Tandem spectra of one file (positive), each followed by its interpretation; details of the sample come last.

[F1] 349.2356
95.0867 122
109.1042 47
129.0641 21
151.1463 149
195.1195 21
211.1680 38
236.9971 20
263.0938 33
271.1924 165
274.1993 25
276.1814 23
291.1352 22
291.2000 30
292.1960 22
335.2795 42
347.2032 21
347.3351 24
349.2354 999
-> Best ion formula, uncertain: C21H33O4+. A better scan would help confirm this. Observed at 353 s.

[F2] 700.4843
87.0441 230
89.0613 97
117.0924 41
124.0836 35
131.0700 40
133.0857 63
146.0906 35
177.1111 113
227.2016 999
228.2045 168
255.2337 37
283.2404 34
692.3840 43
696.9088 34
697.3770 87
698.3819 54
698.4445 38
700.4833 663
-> Main product ions: 227.2016 C14H27O2+, 117.0924 C6H13O2+, 87.0441 C4H7O2+. [M+NH4]+ of C34H66O13; probably CCCCCCCCCCCC(=O)OCCOCCOCCOCCOCCOCCOCCOCCOCCOCCOC(C)=O or a near isomer. (p = 0.74). Observed at 406 s.
Candidates for C34H66O13 [M+NH4]+, with the chance of each: CCCCCCCCCCCC(=O)OCCOCCOCCOCCOCCOCCOCCOCCOCCOCCOC(C)=O, p=0.74 | not listed, p=0.26

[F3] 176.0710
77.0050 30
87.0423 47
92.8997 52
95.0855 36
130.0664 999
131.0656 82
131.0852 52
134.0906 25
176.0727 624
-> Mass differences fit CH2O2 to 130.0664. Low-mass fragments fit 130.0664 C9H8N+. Possible markers: 130.0664 (indole methylene). Formula candidates: C10H10NO2+ 0.94. If right, neutral C10H9NO2, [M+H]+. Observed at 198 s.

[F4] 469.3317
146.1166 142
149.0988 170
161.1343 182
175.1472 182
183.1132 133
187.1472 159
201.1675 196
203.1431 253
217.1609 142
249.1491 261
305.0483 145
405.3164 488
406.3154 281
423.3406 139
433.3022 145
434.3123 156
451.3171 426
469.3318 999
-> Mass differences fit CH2O2 + H2O to 405.3164. Composition C30H45O4+; not identified further. A better scan would help confirm this. Observed at 271 s.

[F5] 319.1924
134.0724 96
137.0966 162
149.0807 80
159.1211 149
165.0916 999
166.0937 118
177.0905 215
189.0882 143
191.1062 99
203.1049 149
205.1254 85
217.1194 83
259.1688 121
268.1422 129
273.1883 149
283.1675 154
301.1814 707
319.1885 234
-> Mass differences fit H2O to 301.1814, CH2O2 to 273.1883. Likely formula C19H26O4 ([M+H]+, ion C19H27O4+). (p = 0.76). Observed at 286 s.

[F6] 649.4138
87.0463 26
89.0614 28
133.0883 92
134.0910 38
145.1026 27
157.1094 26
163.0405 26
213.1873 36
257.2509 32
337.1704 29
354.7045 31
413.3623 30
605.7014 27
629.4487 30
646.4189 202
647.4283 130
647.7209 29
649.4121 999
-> Composition C31H62NaO12+; not identified further. This ion alone may not settle the call. Observed at 360 s.

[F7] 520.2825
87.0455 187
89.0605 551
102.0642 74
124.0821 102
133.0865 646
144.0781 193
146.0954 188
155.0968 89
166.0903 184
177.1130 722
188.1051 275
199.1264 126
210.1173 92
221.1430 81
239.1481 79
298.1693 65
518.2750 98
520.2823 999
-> Low-mass fragments fit 89.0605 C4H9O2+. Possible markers: 89.0605 (polyethylene glycol unit). Observed at 237 s.

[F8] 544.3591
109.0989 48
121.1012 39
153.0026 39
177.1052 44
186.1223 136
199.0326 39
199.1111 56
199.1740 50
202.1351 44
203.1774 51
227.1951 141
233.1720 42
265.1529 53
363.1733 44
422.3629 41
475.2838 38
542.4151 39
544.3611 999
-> Low-mass fragments fit 121.1012 C9H13+. Observed at 519 s.

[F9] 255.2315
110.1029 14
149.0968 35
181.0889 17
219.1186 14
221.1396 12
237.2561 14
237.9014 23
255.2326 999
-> Best ion formula, uncertain: C16H31O2+. A better scan would help confirm this. Observed at 422 s.

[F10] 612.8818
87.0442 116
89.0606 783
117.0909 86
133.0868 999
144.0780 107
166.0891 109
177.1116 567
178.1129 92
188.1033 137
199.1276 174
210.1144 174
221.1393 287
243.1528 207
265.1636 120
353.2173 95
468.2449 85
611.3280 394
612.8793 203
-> Low-mass fragments fit 89.0606 C4H9O2+, 87.0442 C4H7O2+. Possible markers: 89.0606 (polyethylene glycol unit). Observed at 227 s.

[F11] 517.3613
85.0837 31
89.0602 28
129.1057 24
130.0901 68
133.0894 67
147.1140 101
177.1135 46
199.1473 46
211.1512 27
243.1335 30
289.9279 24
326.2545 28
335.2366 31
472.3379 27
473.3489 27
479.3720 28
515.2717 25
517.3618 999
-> Mass differences fit CH3NO to 472.3379. Best ion formula, uncertain: C30H49N2O5+. A better scan would help confirm this. (p = 0.53). Observed at 257 s.

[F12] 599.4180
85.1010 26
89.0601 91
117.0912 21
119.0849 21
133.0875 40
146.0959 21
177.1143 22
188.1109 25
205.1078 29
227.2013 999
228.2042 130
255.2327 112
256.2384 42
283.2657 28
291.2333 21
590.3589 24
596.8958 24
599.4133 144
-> Low-mass fragments fit 89.0601 C4H9O2+. Formula candidates: C34H55N4O5+ 0.09. Observed at 404 s.

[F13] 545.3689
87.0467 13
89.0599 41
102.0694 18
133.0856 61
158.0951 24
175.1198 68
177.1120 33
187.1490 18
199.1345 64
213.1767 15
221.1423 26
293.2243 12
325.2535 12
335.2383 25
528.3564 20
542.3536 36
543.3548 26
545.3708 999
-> Best ion formula, uncertain: C29H53O9+. A better scan would help confirm this. Observed at 254 s.

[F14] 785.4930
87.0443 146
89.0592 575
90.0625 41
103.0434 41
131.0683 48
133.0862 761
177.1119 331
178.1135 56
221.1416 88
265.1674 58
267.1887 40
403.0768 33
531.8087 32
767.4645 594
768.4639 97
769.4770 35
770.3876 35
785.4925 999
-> Mass differences fit NH3 to 768.4639. Tentatively HO-PEG17-OH, OCCOCCOCCOCCOCCOCCOCCOCCOCCOCCOCCOCCOCCOCCOCCOCCOCCO (C34H70O18, [M+NH4]+). The selected precursor is its M+1 isotope peak. (p = 0.69). Observed at 204 s.

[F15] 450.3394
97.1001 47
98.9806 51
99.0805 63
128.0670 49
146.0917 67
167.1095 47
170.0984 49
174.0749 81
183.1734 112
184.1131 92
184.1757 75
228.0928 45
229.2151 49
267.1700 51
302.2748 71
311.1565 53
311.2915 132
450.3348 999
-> Best ion formula, uncertain: C30H44NO2+. This ion alone may not settle the call. Observed at 497 s.

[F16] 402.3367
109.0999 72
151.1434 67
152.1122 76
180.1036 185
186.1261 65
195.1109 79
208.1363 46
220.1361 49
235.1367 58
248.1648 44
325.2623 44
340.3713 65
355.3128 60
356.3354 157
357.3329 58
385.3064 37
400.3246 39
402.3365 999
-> Best ion formula, uncertain: C26H44NO2+. Observed at 501 s.

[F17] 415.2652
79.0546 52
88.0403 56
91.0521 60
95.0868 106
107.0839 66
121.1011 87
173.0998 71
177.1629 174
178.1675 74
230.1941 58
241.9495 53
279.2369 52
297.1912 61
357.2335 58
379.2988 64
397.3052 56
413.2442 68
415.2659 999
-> Low-mass fragments fit 121.1011 C9H13+, 95.0868 C7H11+, 88.0403 C3H6NO2+. Observed at 360 s.

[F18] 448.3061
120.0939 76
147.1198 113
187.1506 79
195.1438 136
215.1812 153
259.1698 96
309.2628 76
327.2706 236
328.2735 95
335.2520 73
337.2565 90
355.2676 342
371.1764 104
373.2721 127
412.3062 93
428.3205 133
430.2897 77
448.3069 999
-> Mass differences fit C2H5NO2 to 373.2721. Composition C26H42NO5+; not identified further. A better scan would help confirm this. Observed at 267 s.

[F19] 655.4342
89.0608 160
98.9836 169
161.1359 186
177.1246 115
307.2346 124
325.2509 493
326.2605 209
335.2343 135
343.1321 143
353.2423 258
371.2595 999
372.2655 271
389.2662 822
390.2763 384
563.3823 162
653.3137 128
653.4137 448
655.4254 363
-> Low-mass fragments fit 89.0608 C4H9O2+. Possible markers: 89.0608 (polyethylene glycol unit). Observed at 317 s.

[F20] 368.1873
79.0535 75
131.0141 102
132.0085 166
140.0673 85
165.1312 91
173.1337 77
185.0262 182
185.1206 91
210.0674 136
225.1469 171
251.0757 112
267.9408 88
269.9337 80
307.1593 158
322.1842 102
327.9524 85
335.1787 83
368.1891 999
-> Best ion formula, uncertain: C19H30NO4S+. A better scan would help confirm this. Observed at 274 s.

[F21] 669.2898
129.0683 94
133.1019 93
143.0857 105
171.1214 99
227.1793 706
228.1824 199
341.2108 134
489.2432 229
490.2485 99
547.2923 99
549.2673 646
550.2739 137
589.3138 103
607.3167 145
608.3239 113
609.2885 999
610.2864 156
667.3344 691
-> Best ion formula, uncertain: C34H46NaO12+. Observed at 351 s.

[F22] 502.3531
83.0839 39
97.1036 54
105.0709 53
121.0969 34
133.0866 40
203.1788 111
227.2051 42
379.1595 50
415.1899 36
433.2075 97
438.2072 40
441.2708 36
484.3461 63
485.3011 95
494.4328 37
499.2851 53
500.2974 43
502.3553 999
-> Best ion formula, uncertain: C30H48NO5+. Observed at 366 s.

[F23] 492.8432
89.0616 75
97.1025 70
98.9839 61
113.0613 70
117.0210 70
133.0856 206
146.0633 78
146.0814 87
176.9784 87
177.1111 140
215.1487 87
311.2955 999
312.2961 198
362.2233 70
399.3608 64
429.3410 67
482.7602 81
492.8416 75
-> Low-mass fragments fit 146.0814 C6H12NO3+, 97.1025 C7H13+. Observed at 477 s.

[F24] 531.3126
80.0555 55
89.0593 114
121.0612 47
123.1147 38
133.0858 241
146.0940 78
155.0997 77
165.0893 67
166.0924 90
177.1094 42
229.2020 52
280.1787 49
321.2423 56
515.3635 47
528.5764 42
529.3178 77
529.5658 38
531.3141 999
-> Low-mass fragments fit 89.0593 C4H9O2+. Possible markers: 89.0593 (polyethylene glycol unit). Observed at 370 s.

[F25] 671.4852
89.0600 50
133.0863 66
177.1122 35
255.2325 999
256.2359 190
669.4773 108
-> Best ion formula, uncertain: C36H72KO8+. (p = 0.70). Observed at 415 s.
Candidates for C36H72O8 [M+K]+, with the chance of each: CCCCCCCCCCCCCC(=O)OCCOCCOCCOCCOCCOCCOCCCCCCCCCC (in silico), p=0.17 | not listed, p=0.83

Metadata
Source: Homo sapiens
MS platform: maXis
Study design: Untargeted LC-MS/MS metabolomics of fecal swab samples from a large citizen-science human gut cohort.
Material: feces
Extract: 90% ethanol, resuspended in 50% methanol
Clinical group: unhealthy (not otherwise specified)
Study: AmericanGut3K dataset
